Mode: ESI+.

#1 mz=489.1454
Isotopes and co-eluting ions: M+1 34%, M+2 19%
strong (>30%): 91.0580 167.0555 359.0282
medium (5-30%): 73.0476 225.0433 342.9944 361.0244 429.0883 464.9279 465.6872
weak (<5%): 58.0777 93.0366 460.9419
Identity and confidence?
Reads as siloxane background ion. (p = 0.95). RT 119 s.

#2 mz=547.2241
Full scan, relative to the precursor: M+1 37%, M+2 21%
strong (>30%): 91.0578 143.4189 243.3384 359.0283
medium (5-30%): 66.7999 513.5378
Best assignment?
Reads as siloxane background ion. A better scan would help confirm this. (p = 0.93). RT 120 s.

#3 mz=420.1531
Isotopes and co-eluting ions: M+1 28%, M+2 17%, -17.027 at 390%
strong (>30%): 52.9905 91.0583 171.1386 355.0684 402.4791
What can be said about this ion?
Ion formula probably C21H23N3NaO5+. This ion alone may not settle the call. Much of the strong signal is not assigned to this ion. RT 121 s.

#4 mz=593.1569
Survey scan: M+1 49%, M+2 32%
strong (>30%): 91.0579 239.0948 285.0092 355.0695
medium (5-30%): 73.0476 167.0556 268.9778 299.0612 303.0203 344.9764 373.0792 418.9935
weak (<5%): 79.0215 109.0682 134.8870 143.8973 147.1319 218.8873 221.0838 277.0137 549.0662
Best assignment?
Reads as siloxane background ion. (p = 0.95). RT 123 s.

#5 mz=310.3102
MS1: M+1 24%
strong (>30%): 69.0707 [C5H9+] 71.0862 [C5H11+] 83.0863 [C6H11+] 95.0860 [C7H11+] 97.0652 [C6H9O+] 97.1019 [C7H13+] 109.1011 [C8H13+] 111.1171 [C8H15+ loss of C12H25NO] 137.0319 244.9710 268.9780 275.2735 [C20H35+ loss of H2O + NH3] 310.3101 [C20H40NO+ precursor]
Identity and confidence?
Ion formula probably C20H40NO+. (p = 0.79). RT 123 s.

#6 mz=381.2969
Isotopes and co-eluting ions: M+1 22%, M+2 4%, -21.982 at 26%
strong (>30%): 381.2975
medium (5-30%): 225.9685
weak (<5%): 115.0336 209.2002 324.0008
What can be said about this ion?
Composition C21H42NaO4+; not identified further. This ion alone may not settle the call. RT 124 s.

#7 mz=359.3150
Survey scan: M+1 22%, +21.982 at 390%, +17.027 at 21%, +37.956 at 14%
strong (>30%): 57.0709 [C4H9+] 71.0863 [C5H11+] 85.1018 [C6H13+] 91.0579 95.0862 [C7H11+] 97.1016 [C7H13+] 109.1015 [C8H13+] 299.0614 301.0588 341.3039 [C21H41O3+ loss of H2O]
medium (5-30%): 55.0551 [C4H7+] 67.0550 [C5H7+] 69.0708 [C5H9+] 73.0480 77.8759 81.0705 [C6H9+] 83.0864 [C6H11+] 93.0548 [C3H9O3+] 111.1169 [C8H15+] 123.1171 [C9H15+] 289.0046 306.1345 342.9988
weak (<5%): 50.0045
What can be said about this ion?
Composition C21H43O4+; not identified further. Class: Glycerolipids. (p = 0.99). RT 124 s.

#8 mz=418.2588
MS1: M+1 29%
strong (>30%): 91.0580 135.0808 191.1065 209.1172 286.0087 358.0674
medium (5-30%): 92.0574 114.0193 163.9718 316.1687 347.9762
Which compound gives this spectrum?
Ion formula probably C24H36NO5+. Much of the strong signal is not assigned to this ion. RT 125 s.

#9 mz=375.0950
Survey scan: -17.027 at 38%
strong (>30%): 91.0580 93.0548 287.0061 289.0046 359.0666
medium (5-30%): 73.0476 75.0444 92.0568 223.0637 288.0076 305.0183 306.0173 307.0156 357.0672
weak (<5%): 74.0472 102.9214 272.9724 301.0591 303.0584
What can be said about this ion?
Ranked ion formulas (unconfirmed): C17H19N4O2S2+ 0.20. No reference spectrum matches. RT 125 s.

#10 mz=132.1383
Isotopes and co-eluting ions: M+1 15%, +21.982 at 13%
strong (>30%): 86.0970 [C5H12N+ loss of C2H6O] 132.1384 [C7H18NO+ precursor]
medium (5-30%): 72.0815 [C4H10N+ loss of C3H8O] 90.0919 [C4H12NO+ loss of C3H6] 115.1360
weak (<5%): 58.0659 [C3H8N+ loss of C4H10O] 62.9119 88.0760 100.1127 [C6H14N+ loss of CH4O] 113.9070 114.0917 114.1280 [C7H16N+ loss of H2O]
What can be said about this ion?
Ion C7H18NO+, likely [M+H]+ of C7H17NO; structure open. Class: Organonitrogen compounds. (p = 0.79). RT 126 s.
Candidates for C7H17NO [M+H]+, with the chance of each: N-methyl-N-propylpropan-1-amine oxide, CCC[N+](C)([O-])CCC (in silico) (0.13); something else (0.87)

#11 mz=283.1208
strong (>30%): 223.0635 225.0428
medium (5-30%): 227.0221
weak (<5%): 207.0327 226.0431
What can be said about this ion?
Reads as siloxane background ion. (p = 0.95). RT 126 s.

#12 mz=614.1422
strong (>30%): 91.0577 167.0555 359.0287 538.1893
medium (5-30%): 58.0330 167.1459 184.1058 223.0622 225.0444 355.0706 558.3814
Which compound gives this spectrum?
Reads as siloxane background ion. A better scan would help confirm this. (p = 0.93) The spectrum may be mixed. RT 127 s.

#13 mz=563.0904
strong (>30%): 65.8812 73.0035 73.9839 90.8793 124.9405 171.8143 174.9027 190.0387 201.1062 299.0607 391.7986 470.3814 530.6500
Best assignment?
Reads as inorganic or metal-containing ion. (p = 0.65) The spectrum may be mixed. RT 127 s.

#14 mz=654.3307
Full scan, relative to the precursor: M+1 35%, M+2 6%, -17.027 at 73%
strong (>30%): 525.1805 [C25H35O8P2+ loss of C8H19N] 581.2429 [C29H43O8P2+ loss of C4H11N] 637.3058 [C33H51O8P2+ loss of NH3]
medium (5-30%): 57.0708 [C4H9+] 148.8371 337.0234 393.0857 [C15H23O8P2+] 411.7116 469.1190 [C21H27O8P2+ loss of C12H27N] 581.1599
weak (<5%): 82.9596
What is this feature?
[M+NH4]+ of C33H50O8P2; best candidate, uncertain: CC(C)(C)c1ccc(OP2(=O)OCC3(CO2)COP(=O)(Oc2ccc(C(C)(C)C)cc2C(C)(C)C)OC3)c(C(C)(C)C)c1. Class: Organic phosphoric acids and derivatives. (p = 0.65). RT 128 s.
Candidates for C33H50O8P2 [M+NH4]+, with the chance of each: CC(C)(C)c1ccc(OP2(=O)OCC3(CO2)COP(=O)(Oc2ccc(C(C)(C)C)cc2C(C)(C)C)OC3)c(C(C)(C)C)c1 (0.65); something else (0.35)

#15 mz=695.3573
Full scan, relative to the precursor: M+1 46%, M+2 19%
strong (>30%): 59.0613 [C2H7N2+]
medium (5-30%): 167.8448 369.3718 [C24H49O2+] 538.4296
weak (<5%): 55.0157
What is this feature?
Ion formula probably C35H57N2O8P2+. This ion alone may not settle the call. (p = 0.76). RT 128 s.

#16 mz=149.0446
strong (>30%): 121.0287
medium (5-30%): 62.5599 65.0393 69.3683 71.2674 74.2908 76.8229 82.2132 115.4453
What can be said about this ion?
Ion formula probably C5H9O5+. A better scan would help confirm this. The spectrum may be mixed. RT 128 s.

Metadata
Organism or sample type: Homo sapiens
Instrument: Thermo Scientific Q Exactive Orbitrap
Study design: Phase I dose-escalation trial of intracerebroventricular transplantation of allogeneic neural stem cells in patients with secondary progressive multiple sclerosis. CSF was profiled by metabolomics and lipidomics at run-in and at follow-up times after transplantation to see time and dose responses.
Material: cerebrospinal fluid
Method: lipidomics positive mode
Clinical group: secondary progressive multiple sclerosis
Time: run-in end (before transplantation)
Treatment: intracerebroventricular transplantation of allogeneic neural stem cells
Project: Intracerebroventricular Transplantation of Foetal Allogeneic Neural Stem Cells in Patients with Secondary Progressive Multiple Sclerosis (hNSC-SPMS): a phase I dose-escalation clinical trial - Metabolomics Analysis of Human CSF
